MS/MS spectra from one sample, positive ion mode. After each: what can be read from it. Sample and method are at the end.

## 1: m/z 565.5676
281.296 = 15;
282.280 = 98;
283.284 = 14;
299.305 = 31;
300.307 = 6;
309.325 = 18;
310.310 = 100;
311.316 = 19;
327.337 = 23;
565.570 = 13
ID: Tentatively N-[2-(hexadecanoylamino)ethyl]octadecanamide, CCCCCCCCCCCCCCCCCC(=O)NCCNC(=O)CCCCCCCCCCCCCCC or a related isomer (C36H72N2O2, [M+H]+). Class: Fatty Acyls. Observed at 13.1 min.
Peaks:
- 281.296 C18H37N2+
- 282.280 C18H36NO+
- 299.305 C18H39N2O+
- 309.325 C20H41N2+
- 310.310 C20H40NO+
- 327.337 C20H43N2O+
- 565.570 precursor
Possible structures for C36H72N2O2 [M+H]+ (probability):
- N-[2-(hexadecanoylamino)ethyl]octadecanamide, CCCCCCCCCCCCCCCCCC(=O)NCCNC(=O)CCCCCCCCCCCCCCC: 58%
- something else: 42%

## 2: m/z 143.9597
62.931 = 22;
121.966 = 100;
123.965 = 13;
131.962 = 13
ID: Reads as inorganic or metal-containing ion. Observed at 12.1 min.

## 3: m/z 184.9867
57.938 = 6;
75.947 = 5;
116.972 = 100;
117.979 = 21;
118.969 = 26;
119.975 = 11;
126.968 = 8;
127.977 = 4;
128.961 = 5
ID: Reads as inorganic or metal-containing ion. Observed at 11.3 min.

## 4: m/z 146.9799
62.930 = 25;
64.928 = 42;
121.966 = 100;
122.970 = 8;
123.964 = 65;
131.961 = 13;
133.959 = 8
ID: Reads as inorganic or metal-containing ion. Observed at 12.3 min.

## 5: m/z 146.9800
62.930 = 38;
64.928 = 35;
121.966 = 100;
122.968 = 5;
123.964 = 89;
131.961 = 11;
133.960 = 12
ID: Reads as inorganic or metal-containing ion. Observed at 13.1 min.

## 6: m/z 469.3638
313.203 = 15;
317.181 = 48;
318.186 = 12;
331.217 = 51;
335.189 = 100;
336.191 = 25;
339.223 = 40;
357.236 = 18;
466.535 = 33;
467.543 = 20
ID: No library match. Formula: undetermined. Observed at 13.0 min.

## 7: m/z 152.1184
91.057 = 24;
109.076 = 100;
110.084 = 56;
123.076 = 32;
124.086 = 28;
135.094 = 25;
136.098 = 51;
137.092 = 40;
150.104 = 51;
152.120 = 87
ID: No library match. Formula: undetermined. Neutral losses: C2H4 to 124.086. Fragments with one fitting formula: 124.086 C6H10N3+, 109.076 C6H9N2+. Observed at 13.2 min.

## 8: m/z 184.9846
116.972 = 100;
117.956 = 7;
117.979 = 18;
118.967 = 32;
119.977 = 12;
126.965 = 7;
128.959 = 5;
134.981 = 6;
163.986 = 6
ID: Reads as inorganic or metal-containing ion. Observed at 11.9 min.

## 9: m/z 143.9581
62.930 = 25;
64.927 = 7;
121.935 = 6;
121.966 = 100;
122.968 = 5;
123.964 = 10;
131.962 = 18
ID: Reads as inorganic or metal-containing ion. Observed at 12.7 min.

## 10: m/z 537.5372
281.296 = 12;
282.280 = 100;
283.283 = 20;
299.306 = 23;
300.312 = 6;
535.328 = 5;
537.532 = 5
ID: Tentatively N-[2-(hexadecanoylamino)ethyl]hexadecanamide, CCCCCCCCCCCCCCCC(=O)NCCNC(=O)CCCCCCCCCCCCCCC or a related isomer (C34H68N2O2, [M+H]+). Class: Fatty Acyls. Observed at 12.0 min.
Peaks:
- 281.296 C18H37N2+
- 282.280 C18H36NO+
- 299.306 C18H39N2O+
- 537.532 precursor
Possible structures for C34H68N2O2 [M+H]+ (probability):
- N-[2-(hexadecanoylamino)ethyl]hexadecanamide, CCCCCCCCCCCCCCCC(=O)NCCNC(=O)CCCCCCCCCCCCCCC: 68%
- something else: 32%

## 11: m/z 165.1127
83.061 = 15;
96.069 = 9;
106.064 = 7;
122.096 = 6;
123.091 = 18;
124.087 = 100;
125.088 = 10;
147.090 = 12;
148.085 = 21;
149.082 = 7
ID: Best ion formula, uncertain: C8H13N4+. Observed at 13.1 min.
Peaks:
- 83.061 C4H7N2+
- 123.091 C7H11N2+
- 124.087 C6H10N3+
- 149.082 C7H9N4+

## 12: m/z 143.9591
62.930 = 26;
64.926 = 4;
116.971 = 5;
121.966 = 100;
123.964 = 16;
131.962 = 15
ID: Reads as inorganic or metal-containing ion. Observed at 11.5 min.

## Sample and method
Instrument: maXis
Run details: method: C18 RP-UHPLC, positive, maXis Impact; run type: blank
Project: GFOP - Food - Plate7 cheese
Repository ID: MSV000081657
